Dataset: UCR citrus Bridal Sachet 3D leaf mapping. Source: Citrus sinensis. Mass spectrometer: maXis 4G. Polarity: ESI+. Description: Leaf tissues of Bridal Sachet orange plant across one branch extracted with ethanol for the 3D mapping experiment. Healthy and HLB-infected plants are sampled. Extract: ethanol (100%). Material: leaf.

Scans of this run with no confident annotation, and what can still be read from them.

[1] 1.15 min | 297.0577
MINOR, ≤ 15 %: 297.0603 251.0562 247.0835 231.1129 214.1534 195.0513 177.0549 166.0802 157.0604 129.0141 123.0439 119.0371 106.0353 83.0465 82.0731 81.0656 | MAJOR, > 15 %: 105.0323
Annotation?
Ion formula probably C13H13O8+. A better scan would help confirm this.
Structure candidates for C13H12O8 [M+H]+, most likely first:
7% 2-(2-benzoyloxy-2-oxoethyl)-2-hydroxybutanedioic acid, O=C(O)CC(O)(CC(=O)OC(=O)c1ccccc1)C(=O)O
5% 2-benzoyloxypropane-1,2,3-tricarboxylic acid, O=C(O)CC(CC(=O)O)(OC(=O)c1ccccc1)C(=O)O
88% none of these

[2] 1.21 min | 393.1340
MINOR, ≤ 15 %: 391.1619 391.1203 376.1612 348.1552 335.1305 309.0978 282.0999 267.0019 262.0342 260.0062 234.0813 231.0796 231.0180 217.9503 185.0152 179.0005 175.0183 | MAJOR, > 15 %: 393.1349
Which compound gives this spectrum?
Mass differences fit C6H10O5 to 231.0796.

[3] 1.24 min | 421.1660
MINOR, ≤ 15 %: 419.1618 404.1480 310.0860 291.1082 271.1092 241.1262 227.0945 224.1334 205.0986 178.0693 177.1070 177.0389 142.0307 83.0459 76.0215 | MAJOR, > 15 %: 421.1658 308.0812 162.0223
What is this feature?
No confident match or formula.

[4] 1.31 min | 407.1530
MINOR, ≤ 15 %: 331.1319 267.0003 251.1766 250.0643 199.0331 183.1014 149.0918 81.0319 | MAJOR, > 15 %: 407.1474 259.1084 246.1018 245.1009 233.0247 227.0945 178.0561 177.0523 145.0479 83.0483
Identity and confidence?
Mass differences fit C6H10O5 to 245.1009, C12H20O10 to 83.0483.

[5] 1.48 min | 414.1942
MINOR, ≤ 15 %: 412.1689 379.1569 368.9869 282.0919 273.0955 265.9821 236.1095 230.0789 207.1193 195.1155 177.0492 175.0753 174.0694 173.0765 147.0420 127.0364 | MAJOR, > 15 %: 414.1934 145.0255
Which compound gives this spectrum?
Mass differences fit H2O + NH3 to 379.1569.

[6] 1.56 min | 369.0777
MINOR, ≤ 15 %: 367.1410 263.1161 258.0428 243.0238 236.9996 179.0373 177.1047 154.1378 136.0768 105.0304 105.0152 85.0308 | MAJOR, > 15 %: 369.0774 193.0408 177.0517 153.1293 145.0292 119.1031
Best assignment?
Ion formula probably C16H17O10+. A better scan would help confirm this. Much of the strong signal is not assigned to this ion.

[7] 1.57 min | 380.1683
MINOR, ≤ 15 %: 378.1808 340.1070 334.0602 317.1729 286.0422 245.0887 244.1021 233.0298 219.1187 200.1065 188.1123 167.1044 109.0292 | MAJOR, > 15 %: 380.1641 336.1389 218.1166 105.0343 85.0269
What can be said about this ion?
Mass differences fit C6H10O5 to 218.1166, C6H12O6 to 200.1065.

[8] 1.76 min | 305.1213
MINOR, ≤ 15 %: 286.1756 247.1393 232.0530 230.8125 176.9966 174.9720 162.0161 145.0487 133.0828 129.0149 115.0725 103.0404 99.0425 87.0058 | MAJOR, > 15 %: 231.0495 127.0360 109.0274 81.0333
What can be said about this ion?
Ion formula probably C13H21O8+. A better scan would help confirm this. Much of the strong signal is not assigned to this ion.

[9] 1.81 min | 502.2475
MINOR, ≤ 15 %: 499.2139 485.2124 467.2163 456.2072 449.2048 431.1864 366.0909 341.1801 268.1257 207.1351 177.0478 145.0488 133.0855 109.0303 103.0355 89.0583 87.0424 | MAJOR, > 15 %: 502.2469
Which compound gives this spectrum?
Mass differences fit C2H6O to 456.2072. By mass alone: 89.0583 C4H9O2+, 87.0424 C4H7O2+.

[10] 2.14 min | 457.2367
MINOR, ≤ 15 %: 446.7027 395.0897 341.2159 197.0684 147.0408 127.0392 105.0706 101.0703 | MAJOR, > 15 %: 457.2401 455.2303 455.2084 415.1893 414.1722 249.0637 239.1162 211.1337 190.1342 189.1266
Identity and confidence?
Mass differences fit C3H6 to 415.1893. By mass alone: 101.0703 C4H9N2O+.

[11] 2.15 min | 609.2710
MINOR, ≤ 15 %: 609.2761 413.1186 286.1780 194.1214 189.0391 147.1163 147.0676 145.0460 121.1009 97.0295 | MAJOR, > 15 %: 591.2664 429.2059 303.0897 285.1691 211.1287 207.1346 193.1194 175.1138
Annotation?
Mass differences fit C6H12O6 to 429.2059. By mass alone: 147.1163 C11H15+, 121.1009 C9H13+, 97.0295 C5H5O2+.

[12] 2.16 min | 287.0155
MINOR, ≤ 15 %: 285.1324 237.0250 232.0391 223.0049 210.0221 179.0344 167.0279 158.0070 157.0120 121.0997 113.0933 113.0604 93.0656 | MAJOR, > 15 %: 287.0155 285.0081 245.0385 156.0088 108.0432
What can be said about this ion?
Formula candidates: C10H11N2O4S2+ (51% of fragment height).

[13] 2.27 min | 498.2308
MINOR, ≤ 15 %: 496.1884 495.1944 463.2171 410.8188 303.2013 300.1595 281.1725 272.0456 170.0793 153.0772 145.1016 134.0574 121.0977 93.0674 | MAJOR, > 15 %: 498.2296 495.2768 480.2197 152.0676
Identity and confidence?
Mass differences fit H2O to 480.2197. By mass alone: 145.1016 C11H13+.

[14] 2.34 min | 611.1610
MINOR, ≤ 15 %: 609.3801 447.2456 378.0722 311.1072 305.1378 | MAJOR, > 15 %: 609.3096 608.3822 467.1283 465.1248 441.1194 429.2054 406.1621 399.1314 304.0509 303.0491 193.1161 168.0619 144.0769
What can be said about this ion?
Assigned ions: 465.1248 C18H25O14+, 303.0491 C15H11O7+. Ion formula probably C27H31O16+. Class: Flavonoids.

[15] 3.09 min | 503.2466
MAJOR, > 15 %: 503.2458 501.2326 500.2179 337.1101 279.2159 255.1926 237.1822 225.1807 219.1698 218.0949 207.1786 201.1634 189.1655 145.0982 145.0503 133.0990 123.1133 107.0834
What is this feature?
Ion formula probably C24H39O11+. A better scan would help confirm this.

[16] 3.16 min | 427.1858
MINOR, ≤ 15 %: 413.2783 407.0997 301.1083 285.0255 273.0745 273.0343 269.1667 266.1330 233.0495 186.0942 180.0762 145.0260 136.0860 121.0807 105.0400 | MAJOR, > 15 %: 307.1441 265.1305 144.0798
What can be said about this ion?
Ion formula probably C23H27N2O6+. A better scan would help confirm this.

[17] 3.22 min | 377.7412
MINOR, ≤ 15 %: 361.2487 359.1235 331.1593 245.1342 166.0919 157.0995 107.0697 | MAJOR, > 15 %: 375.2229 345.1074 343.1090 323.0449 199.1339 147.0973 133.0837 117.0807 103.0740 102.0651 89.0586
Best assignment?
By mass alone: 107.0697 C4H11O3+, 89.0586 C4H9O2+.

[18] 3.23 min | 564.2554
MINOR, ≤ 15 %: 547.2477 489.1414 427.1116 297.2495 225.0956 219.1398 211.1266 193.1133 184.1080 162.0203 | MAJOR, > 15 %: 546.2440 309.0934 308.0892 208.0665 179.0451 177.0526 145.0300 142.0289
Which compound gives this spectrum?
Mass differences fit H2O to 546.2440.

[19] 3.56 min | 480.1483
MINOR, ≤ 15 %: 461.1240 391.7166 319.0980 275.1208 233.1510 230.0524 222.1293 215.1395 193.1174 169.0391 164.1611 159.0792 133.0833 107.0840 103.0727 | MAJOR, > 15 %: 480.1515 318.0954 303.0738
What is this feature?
Ion formula probably C22H26NO11+. A better scan would help confirm this.

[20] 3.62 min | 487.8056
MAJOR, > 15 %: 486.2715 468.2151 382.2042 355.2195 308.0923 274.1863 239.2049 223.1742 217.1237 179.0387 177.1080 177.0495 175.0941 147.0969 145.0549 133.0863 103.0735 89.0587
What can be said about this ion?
By mass alone: 89.0587 C4H9O2+.

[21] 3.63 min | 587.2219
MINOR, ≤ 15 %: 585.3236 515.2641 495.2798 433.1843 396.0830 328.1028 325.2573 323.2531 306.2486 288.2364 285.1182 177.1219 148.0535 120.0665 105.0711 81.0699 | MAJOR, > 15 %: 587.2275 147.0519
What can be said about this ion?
By mass alone: 81.0699 C6H9+.

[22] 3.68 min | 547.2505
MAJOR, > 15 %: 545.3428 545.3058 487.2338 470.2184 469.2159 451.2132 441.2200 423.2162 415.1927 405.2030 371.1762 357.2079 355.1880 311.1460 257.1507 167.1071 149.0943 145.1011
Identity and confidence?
Peaks explained: 487.2338 C27H35O8+, 469.2159 C27H33O7+, 451.2132 C27H31O6+, 423.2162 C26H31O5+, 405.2030 C26H29O4+, 167.1071 C10H15O2+. Ion formula probably C29H39O10+.

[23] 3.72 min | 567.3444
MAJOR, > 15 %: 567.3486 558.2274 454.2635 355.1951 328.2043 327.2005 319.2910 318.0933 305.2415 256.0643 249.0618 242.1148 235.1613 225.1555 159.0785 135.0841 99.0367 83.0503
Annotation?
By mass alone: 83.0503 C5H7O+.

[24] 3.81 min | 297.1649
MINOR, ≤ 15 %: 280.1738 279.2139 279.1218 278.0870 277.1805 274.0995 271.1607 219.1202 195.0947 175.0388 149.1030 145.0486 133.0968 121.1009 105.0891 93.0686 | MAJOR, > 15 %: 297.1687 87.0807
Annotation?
By mass alone: 121.1009 C9H13+, 105.0891 C5H13O2+.

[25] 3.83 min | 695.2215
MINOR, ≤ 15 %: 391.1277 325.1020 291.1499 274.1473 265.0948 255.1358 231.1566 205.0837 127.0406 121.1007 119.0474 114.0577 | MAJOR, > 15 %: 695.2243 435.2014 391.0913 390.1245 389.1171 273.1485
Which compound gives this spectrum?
Ion formula probably C32H39O17+. A better scan would help confirm this.
